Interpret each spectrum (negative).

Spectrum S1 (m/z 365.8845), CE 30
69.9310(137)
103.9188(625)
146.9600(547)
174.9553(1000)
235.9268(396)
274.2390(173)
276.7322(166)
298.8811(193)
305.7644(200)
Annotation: Likely inorganic or metal-containing ion. Retention 20.1 min.

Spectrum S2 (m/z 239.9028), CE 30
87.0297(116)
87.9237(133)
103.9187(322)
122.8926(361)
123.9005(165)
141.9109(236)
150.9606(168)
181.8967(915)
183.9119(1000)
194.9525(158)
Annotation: Likely inorganic or metal-containing ion. Retention 20.4 min.

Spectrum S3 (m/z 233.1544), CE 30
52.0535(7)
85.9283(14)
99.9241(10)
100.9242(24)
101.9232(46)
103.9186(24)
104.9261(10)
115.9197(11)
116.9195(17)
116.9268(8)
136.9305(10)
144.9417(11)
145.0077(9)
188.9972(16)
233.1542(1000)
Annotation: Likely inorganic or metal-containing ion. Retention 20.2 min.

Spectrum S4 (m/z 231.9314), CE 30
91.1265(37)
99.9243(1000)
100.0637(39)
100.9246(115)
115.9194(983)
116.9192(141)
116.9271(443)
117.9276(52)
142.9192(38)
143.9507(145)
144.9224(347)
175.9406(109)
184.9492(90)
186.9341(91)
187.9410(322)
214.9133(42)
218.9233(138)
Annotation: Likely inorganic or metal-containing ion. Retention 20.8 min.

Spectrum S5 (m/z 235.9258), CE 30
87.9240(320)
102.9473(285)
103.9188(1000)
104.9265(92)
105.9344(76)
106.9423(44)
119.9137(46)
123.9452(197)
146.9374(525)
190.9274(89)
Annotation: Likely inorganic or metal-containing ion. Retention 20.7 min.

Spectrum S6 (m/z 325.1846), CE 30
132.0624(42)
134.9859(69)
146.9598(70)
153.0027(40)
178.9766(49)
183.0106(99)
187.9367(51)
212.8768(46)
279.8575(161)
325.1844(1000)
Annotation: Likely formula C18H30O3S ([M-H]-, ion C18H29O3S-). Retention 20.4 min.

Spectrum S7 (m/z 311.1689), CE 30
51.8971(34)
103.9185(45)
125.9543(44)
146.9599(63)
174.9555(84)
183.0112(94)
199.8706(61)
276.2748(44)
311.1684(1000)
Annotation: Ion formula probably C17H27O3S-. This spectrum alone may not be enough to confirm it. Retention 20.6 min.

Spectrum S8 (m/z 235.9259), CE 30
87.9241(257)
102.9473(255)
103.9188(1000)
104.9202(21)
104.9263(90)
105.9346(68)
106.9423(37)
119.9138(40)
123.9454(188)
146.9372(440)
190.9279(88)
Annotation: Likely inorganic or metal-containing ion. Retention 20.2 min.

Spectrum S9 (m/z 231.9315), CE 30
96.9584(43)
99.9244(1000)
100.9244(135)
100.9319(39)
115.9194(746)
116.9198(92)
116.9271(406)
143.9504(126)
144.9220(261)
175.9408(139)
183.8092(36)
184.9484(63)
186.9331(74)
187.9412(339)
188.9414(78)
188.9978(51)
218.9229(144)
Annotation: Likely inorganic or metal-containing ion. Retention 20.2 min.

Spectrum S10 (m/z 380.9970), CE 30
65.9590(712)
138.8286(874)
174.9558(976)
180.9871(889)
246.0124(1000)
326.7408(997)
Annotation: Likely inorganic or metal-containing ion. Retention 20.7 min.

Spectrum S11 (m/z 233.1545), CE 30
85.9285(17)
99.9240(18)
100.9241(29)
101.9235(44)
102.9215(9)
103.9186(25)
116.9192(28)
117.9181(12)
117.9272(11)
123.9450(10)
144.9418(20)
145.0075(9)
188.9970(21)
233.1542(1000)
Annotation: Likely inorganic or metal-containing ion. Retention 20.7 min.

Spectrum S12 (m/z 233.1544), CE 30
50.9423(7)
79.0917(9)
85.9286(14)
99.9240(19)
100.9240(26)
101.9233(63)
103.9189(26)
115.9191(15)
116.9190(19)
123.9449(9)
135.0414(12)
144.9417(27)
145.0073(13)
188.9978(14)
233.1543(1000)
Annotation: Likely inorganic or metal-containing ion. Retention 20.5 min.

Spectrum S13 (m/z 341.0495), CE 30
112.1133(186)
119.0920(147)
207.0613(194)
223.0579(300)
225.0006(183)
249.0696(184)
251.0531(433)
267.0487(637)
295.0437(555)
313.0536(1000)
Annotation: Losses from the precursor: CH2O2 to 295.0437, C2H2O3 to 267.0487. No formula scored well. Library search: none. Retention 20.9 min.

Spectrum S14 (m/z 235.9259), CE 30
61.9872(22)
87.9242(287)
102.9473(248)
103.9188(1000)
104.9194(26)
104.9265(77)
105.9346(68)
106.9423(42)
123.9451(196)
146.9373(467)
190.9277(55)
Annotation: Likely inorganic or metal-containing ion. Retention 21.0 min.

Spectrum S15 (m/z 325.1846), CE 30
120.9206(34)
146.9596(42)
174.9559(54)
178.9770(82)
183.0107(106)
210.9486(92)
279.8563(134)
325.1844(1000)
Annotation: Likely formula C18H30O3S ([M-H]-, ion C18H29O3S-). Retention 20.1 min.

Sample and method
Species named by the depositors: Reticulitermes speratus
MS platform: Q Exactive
Run details: tissue: King food; isolate: KF_MT552; organism: Reticulitermes speratus
